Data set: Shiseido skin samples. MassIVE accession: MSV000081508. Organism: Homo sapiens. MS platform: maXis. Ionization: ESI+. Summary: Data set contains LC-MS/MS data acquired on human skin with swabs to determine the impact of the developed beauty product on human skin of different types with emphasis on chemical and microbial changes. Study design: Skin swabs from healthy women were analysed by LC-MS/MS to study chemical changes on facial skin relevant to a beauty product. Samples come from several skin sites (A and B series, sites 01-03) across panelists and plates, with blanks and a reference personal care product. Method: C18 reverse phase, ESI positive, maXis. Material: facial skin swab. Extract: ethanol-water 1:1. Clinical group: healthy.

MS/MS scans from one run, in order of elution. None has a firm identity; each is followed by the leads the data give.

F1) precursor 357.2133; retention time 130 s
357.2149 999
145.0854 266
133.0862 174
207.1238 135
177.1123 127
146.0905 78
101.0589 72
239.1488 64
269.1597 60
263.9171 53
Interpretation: Ion C15H33O9+, likely [M+H]+ of C15H32O9; structure open. This scan alone may not settle the call.
Possible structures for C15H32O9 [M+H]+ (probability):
OCCOCCOCC(COCCOCCO)OCCOCCO (16%)
1,3-bis[2-[2-(2-hydroxyethoxy)ethoxy]ethoxy]propan-2-ol, OCCOCCOCCOCC(O)COCCOCCOCCO (12%)
OCCOCCOCC(COCCO)(COCCO)COCCO (7%)
OCCOCCOCCOCCOCCOCCOCC(O)CO (3%)
COC(O)COCCOCCOCCOCCOCCOCCO (3%)
not listed (59%)
Peaks:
357.2149 = C15H33O9+ precursor
269.1597 = C11H25O7+
239.1488 = C10H23O6+
207.1238 = C9H19O5+
177.1123 = C8H17O4+
145.0854 = C7H13O3+
133.0862 = C6H13O3+
101.0589 = C5H9O2+

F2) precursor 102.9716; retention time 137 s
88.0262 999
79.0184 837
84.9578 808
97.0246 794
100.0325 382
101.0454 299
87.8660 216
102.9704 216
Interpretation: Likely inorganic or metal-containing ion. This scan alone may not settle the call.

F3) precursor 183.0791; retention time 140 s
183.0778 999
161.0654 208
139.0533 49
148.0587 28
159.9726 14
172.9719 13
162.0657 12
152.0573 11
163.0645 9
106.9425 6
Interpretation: Likely inorganic or metal-containing ion. This scan alone may not settle the call.
